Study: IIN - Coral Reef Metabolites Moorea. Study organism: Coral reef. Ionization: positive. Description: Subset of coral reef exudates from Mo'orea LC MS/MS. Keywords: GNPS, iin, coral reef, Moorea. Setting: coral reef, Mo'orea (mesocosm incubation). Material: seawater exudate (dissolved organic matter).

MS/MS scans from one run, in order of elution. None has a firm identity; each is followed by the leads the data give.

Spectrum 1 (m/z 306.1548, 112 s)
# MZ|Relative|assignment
84.0446|8|C4H6NO+
87.0442|55|C4H7O2+
88.0758|24|C4H10NO+
95.0489|6|C6H7O+
96.0808|11|C6H10N+
98.0602|19|C5H8NO+
109.0649|9|C7H9O+
116.0707|8|C5H10NO2+
121.0285|33|C7H5O2+
126.0549|20|C6H8NO2+
127.0582|7|
130.0864|100|C6H12NO2+
148.0971|12|C6H14NO3+
153.0550|10|C8H9O3+
155.0346|7|C7H7O4+
179.0705|7|C10H11O3+
181.0496|31|
195.0656|8|C10H11O4+
207.0659|8|C11H11O4+
239.0913|8|C12H15O5+
242.1023|7|C11H16NO5+
274.1283|58|C12H20NO6+
Annotation: Ion formula probably C13H24NO7+. This spectrum alone may not be enough to confirm it.

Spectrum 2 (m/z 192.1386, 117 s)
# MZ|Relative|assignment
99.0442|2|
100.0474|1|
100.0757|1|C5H10NO+
119.0494|18|C8H7O+
133.0648|1|C9H9O+
146.0957|1|C10H12N+
149.0468|1|
160.0692|1|
164.1070|1|C10H14NO+
174.0916|2|
174.1278|2|C12H16N+
192.1385|100|C12H18NO+ precursor
Annotation: [M+H]+ of C12H17NO, probably DEET, CCN(CC)C(=O)c1cccc(C)c1. Likely class: Benzene and substituted derivatives.
Chance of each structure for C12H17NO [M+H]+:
- DEET, CCN(CC)C(=O)c1cccc(C)c1: 0.79
- other: 0.21

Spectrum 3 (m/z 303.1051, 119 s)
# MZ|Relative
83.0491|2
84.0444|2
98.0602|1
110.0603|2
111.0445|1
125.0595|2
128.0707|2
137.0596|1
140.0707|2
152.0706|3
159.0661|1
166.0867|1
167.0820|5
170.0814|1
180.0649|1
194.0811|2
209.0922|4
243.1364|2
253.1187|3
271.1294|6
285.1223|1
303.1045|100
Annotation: Ion formula C11H20NaO8+; adduct and structure open. This ion alone may not settle the call.

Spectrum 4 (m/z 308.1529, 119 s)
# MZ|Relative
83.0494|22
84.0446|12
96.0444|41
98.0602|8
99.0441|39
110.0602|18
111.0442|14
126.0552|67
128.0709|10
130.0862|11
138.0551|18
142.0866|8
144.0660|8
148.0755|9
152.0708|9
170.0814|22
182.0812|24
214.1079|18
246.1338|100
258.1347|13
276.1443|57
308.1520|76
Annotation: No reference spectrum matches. No formula scored well. Small ions: 144.0660 C6H10NO3+, 142.0866 C7H12NO2+, 130.0862 C6H12NO2+, 128.0709 C6H10NO2+, 110.0602 C6H8NO+, 99.0441 C5H7O2+, 98.0602 C5H8NO+, 96.0444 C5H6NO+, 84.0446 C4H6NO+, 83.0494 C5H7O+.

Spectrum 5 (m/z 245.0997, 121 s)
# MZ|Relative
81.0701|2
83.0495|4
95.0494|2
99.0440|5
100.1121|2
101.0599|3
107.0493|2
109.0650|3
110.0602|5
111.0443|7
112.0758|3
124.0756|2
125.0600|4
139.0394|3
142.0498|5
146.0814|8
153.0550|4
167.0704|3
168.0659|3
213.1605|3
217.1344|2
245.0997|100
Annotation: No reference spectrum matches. No formula scored well. Small ions: 168.0659 C8H10NO3+, 124.0756 C7H10NO+, 112.0758 C6H10NO+, 110.0602 C6H8NO+, 109.0650 C7H9O+, 107.0493 C7H7O+, 101.0599 C5H9O2+, 95.0494 C6H7O+, 83.0495 C5H7O+, 81.0701 C6H9+.

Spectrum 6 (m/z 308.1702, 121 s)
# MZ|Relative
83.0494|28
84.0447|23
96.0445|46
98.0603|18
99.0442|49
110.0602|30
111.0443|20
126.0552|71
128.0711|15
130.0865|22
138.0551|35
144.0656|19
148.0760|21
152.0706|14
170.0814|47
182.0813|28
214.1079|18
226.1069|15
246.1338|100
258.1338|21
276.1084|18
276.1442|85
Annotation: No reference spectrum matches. Formula candidates: C13H26NO7+ (score 0.69, explains 86%). If C13H26NO7+: fragment formulas: 276.1442 C12H22NO6+, 258.1338 C12H20NO5+, 246.1338 C11H20NO5+, 226.1069 C11H16NO4+, 214.1079 C10H16NO4+, 152.0706 C8H10NO2+, 111.0443 C6H7O2+, 99.0442 C5H7O2+, 83.0494 C5H7O+. Neutral losses: CH4O to 276.1442.

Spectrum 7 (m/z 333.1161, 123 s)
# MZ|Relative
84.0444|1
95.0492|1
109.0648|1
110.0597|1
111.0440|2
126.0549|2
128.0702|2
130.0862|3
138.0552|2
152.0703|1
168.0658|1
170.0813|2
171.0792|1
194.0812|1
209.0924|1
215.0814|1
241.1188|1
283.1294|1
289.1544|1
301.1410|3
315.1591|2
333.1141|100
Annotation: Ion formula C12H22NaO9+; adduct and structure open. This ion alone may not settle the call.

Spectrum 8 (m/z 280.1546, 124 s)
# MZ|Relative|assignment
83.0493|2|C5H7O+
87.0444|2|C4H7O2+
104.0707|5|C4H10NO2+
111.0444|5|C6H7O2+
125.0597|2|C7H9O2+
127.0392|2|C6H7O3+
139.0390|4|C7H7O3+
147.0918|3|
153.0546|2|C8H9O3+
156.0660|2|C7H10NO3+
165.1026|2|
180.0659|2|C9H10NO3+
194.0816|2|C10H12NO3+
206.1178|2|C12H16NO2+
216.1395|2|C14H18NO+
220.1337|2|C13H18NO2+
234.1486|3|C14H20NO2+
248.0197|2|
248.1113|3|
262.1047|6|
262.1450|4|C15H20NO3+
280.1555|100|C15H22NO4+ precursor
Annotation: Ion formula C15H22NO4+; adduct and structure open.
